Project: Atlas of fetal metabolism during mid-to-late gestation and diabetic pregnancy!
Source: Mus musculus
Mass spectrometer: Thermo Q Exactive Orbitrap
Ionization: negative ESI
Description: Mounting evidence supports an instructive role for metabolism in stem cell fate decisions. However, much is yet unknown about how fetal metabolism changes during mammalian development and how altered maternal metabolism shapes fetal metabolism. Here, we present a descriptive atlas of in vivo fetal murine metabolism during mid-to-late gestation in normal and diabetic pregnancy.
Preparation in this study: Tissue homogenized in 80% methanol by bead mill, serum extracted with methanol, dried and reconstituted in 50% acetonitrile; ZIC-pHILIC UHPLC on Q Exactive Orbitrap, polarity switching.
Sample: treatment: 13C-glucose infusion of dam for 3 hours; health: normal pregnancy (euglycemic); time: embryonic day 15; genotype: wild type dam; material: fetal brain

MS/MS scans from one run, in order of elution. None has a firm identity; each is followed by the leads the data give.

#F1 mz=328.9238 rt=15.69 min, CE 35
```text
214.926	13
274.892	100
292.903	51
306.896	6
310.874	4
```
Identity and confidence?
Likely inorganic or metal-containing ion. (p = 0.80)

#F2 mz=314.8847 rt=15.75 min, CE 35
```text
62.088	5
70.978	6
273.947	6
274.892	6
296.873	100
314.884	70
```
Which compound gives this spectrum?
Likely inorganic or metal-containing ion. A better scan would help confirm this. (p = 0.78)

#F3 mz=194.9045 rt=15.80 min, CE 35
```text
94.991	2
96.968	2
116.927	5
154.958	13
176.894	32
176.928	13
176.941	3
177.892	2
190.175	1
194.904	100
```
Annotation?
Likely inorganic or metal-containing ion. (p = 0.80)

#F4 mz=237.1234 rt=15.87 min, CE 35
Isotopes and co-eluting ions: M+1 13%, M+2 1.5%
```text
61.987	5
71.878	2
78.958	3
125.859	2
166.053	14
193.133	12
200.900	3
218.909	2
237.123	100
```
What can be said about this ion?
Best ion formula, uncertain: C12H17N2O3-. A better scan would help confirm this.

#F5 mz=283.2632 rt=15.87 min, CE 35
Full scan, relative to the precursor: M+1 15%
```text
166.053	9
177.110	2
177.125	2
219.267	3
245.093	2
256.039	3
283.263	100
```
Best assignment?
Best ion formula, uncertain: C18H35O2-.

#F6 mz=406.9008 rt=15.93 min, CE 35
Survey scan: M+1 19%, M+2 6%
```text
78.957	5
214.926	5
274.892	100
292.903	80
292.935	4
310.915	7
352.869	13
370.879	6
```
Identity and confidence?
Likely inorganic or metal-containing ion. (p = 0.80)

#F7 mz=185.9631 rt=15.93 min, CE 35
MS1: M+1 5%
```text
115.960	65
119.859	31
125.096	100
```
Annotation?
Likely inorganic or metal-containing ion. A better scan would help confirm this. (p = 0.78)

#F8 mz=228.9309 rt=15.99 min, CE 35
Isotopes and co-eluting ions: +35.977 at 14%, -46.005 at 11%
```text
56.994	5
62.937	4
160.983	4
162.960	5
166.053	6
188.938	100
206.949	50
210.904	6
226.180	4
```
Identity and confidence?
Likely inorganic or metal-containing ion. (p = 0.80)

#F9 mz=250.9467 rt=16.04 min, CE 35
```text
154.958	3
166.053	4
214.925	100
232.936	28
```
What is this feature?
Likely inorganic or metal-containing ion. (p = 0.80)

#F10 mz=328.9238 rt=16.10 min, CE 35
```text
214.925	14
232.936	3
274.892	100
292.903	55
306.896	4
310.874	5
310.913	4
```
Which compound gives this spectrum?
Likely inorganic or metal-containing ion. (p = 0.80)

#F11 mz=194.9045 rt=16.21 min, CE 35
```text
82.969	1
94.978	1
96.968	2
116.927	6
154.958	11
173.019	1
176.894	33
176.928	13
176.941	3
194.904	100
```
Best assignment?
Likely inorganic or metal-containing ion. (p = 0.80)

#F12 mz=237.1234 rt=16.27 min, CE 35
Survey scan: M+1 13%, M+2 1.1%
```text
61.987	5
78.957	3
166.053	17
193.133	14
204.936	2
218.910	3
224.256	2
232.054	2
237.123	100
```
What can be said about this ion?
Best ion formula, uncertain: C12H17N2O3-. A better scan would help confirm this.

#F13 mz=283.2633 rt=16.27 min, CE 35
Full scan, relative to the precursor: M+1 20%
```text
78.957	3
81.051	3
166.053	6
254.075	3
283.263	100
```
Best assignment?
The ion is C18H35O2-.

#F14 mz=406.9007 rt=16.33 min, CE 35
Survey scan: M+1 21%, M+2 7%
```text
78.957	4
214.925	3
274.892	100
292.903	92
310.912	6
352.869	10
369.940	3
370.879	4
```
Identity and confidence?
Likely inorganic or metal-containing ion. (p = 0.80)

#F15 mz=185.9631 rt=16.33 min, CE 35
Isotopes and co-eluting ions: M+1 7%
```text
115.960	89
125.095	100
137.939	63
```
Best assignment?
Likely inorganic or metal-containing ion. A better scan would help confirm this. (p = 0.78)

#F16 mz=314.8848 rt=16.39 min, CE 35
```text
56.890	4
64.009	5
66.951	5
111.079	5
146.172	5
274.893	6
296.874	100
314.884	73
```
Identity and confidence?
Likely inorganic or metal-containing ion. (p = 0.65)
